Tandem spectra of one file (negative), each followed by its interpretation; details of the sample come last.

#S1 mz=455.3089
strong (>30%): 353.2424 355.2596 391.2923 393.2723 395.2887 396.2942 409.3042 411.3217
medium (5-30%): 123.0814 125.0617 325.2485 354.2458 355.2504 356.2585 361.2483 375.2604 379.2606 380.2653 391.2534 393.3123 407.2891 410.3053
Neutral losses: CO2 to 411.3217, CH2O2 to 409.3042, C2H4O2 to 395.2887, CH2O2 + H2O to 391.2923. tR 9.7 min. CE 45.

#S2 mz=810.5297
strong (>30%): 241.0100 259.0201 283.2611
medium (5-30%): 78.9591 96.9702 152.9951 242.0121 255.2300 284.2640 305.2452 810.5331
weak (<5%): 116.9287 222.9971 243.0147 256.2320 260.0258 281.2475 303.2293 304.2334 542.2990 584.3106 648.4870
C44H77NO10P-; most likely C44H78NO10P as [M-H]-. No structure assigned. tR 9.9 min. CE 45.
Assigned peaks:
- 78.9591 O3P-
- 96.9702 H2O4P-
- 152.9951 C3H6O5P-
- 241.0100 C6H10O8P-
- 810.5331 C44H77NO10P- (precursor)

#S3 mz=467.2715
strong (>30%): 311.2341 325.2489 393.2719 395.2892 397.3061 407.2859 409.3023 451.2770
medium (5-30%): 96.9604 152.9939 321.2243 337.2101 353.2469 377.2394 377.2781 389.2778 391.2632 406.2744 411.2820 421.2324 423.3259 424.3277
Neutral losses: C2H6O to 421.2324, C2H2O3 to 393.2719. tR 9.2 min. CE 45.

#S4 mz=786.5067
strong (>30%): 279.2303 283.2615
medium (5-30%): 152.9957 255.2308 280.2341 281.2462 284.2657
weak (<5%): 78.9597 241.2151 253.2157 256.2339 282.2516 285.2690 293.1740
Tentative composition C45H73NO8P-. tR 10.1 min. CE 45.

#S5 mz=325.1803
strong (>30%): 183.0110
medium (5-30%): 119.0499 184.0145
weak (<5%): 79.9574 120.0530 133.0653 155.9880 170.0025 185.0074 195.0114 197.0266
Probably not a sample metabolite as such: iron adduct ion, FeC12H33N2O4-. tR 9.5 min. CE 45.

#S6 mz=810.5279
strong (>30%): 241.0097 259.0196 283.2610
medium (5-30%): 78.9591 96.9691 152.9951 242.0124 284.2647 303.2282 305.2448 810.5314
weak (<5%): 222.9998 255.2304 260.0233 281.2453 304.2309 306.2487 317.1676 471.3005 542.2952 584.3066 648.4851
Tentative composition C44H77NO10P-. tR 9.6 min. CE 45.
Assigned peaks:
- 78.9591 O3P-
- 96.9691 H2O4P-
- 152.9951 C3H6O5P-
- 810.5314 C44H77NO10P- (precursor)

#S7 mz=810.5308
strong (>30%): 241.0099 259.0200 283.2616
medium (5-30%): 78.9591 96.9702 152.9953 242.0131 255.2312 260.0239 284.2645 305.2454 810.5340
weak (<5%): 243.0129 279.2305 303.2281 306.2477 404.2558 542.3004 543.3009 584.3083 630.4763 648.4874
C44H77NO10P-; most likely C44H78NO10P as [M-H]-. No structure assigned. tR 10.0 min. CE 45.
Assigned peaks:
- 78.9591 O3P-
- 96.9702 H2O4P-
- 152.9953 C3H6O5P-
- 241.0099 C6H10O8P-
- 255.2312 C16H31O2-
- 810.5340 C44H77NO10P- (precursor)

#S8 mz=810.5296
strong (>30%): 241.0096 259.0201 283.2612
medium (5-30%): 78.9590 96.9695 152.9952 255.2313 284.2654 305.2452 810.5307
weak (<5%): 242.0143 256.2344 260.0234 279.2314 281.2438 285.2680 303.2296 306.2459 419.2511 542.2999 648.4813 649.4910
Tentative composition C44H77NO10P-. tR 10.7 min. CE 45.
Assigned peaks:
- 78.9590 O3P-
- 96.9695 H2O4P-
- 152.9952 C3H6O5P-
- 255.2313 C16H31O2-
- 810.5307 C44H77NO10P- (precursor)

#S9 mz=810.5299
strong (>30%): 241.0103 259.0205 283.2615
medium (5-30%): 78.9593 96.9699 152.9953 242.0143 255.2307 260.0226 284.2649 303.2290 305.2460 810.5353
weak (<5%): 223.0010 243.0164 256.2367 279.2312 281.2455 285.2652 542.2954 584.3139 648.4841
C44H77NO10P-; most likely C44H78NO10P as [M-H]-. No structure assigned. tR 10.6 min. CE 45.
Assigned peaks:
- 78.9593 O3P-
- 96.9699 H2O4P-
- 152.9953 C3H6O5P-
- 241.0103 C6H10O8P-
- 255.2307 C16H31O2-
- 305.2460 C20H33O2-
- 648.4841 C38H66NO7-
- 810.5353 C44H77NO10P- (precursor)

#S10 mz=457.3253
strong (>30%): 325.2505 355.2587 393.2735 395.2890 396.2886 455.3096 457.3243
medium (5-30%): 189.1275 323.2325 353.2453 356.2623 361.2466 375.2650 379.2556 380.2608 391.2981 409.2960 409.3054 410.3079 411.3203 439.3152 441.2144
Ranked ion formulas (unconfirmed): C24H45N2O6- 0.34. Neutral losses: H2O to 439.3152, CH2O2 to 411.3203. tR 10.3 min. CE 45.

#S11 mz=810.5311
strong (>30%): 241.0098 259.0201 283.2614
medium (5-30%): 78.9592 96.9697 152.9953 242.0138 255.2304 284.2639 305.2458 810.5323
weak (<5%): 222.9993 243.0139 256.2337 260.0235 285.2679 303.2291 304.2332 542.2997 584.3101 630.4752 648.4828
C44H77NO10P-; most likely C44H78NO10P as [M-H]-. No structure assigned. tR 10.2 min. CE 45.
Assigned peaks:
- 78.9592 O3P-
- 96.9697 H2O4P-
- 152.9953 C3H6O5P-
- 810.5323 C44H77NO10P- (precursor)

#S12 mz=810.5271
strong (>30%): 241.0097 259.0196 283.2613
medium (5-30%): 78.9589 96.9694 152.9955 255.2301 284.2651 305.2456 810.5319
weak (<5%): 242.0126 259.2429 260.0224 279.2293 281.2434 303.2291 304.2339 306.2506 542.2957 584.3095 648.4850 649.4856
Tentative composition C44H77NO10P-. tR 9.5 min. CE 45.
Assigned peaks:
- 78.9589 O3P-
- 96.9694 H2O4P-
- 152.9955 C3H6O5P-
- 810.5319 C44H77NO10P- (precursor)

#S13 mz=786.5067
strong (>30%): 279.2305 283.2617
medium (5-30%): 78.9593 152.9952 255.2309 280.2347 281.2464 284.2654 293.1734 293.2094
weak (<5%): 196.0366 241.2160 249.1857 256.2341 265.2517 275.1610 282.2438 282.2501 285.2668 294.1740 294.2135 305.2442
Tentative composition C45H73NO8P-. tR 10.2 min. CE 45.

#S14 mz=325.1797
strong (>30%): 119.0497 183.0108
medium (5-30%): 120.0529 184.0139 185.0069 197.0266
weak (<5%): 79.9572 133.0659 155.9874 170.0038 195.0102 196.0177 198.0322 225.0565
Probably not a sample metabolite as such: iron adduct ion, FeC12H33N2O4-. tR 9.3 min. CE 45.

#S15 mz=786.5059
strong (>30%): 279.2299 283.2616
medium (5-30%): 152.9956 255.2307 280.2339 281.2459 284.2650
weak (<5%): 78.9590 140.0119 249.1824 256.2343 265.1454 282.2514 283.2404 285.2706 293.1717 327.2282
Tentative composition C45H73NO8P-. tR 10.4 min. CE 45.

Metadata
Acquired on: Waters SYNAPT G2-S
